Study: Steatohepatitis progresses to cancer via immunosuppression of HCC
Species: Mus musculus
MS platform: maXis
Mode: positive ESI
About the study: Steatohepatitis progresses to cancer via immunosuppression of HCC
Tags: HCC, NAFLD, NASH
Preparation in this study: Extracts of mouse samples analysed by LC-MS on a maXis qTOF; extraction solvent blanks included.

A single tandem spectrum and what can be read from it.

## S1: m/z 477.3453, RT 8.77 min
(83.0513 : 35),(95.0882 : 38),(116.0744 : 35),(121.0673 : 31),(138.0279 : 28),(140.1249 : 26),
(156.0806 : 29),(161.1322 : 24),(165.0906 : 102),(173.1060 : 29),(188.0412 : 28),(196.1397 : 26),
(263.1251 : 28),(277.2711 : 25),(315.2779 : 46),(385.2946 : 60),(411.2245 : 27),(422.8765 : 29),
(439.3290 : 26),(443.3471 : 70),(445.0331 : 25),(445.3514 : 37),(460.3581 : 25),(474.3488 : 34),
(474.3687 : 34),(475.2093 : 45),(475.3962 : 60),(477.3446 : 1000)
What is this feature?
Low-mass fragments fit 161.1322 C12H17+, 156.0806 C11H10N+. No confident formula. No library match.
